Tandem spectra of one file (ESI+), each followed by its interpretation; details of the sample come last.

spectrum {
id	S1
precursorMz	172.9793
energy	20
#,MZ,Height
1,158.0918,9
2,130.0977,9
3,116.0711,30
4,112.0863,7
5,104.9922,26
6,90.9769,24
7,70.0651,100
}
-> Reads as salt cluster ion (C3H4O4Na3+). A better scan would help confirm this. Observed at 17.2 min.

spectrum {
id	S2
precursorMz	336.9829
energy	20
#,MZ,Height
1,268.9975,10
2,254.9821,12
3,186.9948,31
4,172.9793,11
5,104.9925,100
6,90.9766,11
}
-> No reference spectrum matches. Formula candidates: C8H10N4O5PS2+ (score 0.39, explains 100%). Observed at 17.4 min.

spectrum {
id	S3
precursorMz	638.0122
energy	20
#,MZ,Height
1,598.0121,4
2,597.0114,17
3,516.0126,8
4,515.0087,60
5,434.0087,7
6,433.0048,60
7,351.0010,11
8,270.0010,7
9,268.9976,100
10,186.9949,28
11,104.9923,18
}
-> Reads as multiply charged ion. This ion alone may not settle the call. Observed at 17.4 min.

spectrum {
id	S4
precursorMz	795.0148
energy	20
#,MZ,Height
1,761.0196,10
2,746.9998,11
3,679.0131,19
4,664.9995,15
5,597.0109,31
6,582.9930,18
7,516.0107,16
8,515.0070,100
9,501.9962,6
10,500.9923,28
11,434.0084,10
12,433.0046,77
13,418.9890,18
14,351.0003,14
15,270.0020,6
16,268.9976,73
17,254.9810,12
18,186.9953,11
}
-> Reads as multiply charged ion. This ion alone may not settle the call. Observed at 17.4 min.

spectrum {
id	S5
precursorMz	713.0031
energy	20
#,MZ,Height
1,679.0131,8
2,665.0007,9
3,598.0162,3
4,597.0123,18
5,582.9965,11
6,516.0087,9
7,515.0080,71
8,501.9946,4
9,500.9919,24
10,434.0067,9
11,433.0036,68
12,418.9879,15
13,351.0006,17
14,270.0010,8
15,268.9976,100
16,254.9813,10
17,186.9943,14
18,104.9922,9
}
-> Reads as multiply charged ion. This ion alone may not settle the call. Observed at 17.4 min.

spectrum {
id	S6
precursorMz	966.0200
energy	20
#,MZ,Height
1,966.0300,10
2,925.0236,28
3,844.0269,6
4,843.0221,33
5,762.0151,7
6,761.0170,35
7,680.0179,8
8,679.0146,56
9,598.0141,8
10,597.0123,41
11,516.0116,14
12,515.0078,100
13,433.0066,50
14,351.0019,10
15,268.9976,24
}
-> Reads as multiply charged ion. This ion alone may not settle the call. Observed at 17.5 min.

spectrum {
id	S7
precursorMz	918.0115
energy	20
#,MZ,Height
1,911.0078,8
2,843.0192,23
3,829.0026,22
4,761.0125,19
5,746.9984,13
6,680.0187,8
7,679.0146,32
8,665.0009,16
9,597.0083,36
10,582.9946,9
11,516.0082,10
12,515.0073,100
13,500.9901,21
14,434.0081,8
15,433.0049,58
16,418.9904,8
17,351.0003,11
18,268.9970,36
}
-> Reads as multiply charged ion. This ion alone may not settle the call. Observed at 17.5 min.

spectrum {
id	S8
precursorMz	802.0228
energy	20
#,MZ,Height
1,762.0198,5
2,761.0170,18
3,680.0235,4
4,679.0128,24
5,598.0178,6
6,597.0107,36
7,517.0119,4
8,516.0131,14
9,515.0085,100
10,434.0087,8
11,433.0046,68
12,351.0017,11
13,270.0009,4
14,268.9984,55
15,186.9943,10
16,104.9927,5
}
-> Reads as multiply charged ion. This ion alone may not settle the call. Observed at 17.5 min.

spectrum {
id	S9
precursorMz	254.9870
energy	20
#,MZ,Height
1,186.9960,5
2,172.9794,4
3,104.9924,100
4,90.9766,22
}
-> Reads as salt cluster ion (C5H7O6Na4+). Observed at 17.5 min.

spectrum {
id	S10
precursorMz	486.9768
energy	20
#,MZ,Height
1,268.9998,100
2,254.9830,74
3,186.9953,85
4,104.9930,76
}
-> Reads as salt cluster ion (C10H12O10F3Na6+). Observed at 17.8 min.

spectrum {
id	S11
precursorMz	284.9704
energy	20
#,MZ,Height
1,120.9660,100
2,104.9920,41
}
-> Reads as inorganic or metal-containing ion. Observed at 17.8 min.

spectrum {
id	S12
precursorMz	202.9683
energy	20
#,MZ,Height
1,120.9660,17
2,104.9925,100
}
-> Reads as salt cluster ion (C4H6O4Na2K+). Observed at 17.9 min.

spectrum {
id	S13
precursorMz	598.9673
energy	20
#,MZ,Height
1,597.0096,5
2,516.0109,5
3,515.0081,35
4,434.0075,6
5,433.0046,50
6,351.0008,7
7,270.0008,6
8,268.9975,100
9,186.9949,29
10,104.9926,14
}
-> Reads as salt cluster ion (C11H19O16PNa7+). The spectrum may be mixed. Observed at 18.0 min.

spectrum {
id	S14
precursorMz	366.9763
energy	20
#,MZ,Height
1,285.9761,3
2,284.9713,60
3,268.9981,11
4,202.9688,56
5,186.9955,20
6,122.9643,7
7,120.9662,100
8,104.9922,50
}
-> Reads as salt cluster ion (C6H12O10PNa4+). Observed at 18.0 min.

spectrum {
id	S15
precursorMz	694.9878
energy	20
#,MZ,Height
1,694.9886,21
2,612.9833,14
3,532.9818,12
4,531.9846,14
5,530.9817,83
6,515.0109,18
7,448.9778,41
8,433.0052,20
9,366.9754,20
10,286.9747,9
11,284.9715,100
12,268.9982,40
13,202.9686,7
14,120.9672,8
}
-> Reads as salt cluster ion (C14H24O18PNa8+). Observed at 18.0 min.

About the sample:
Organism: Homo sapiens
MS platform: Bruker Impact II QqTOF
Sample metadata: method: HILIC; SeQuant ZIC-pHILIC Column; Bruker Impact II QqTOF; clinical group: decompensated NAFLD-related cirrhosis; material: serum; chromatography: HILIC; SeQuant ZIC-pHILIC Column
Title: Cirrhosis-related metabolomics study
Accession: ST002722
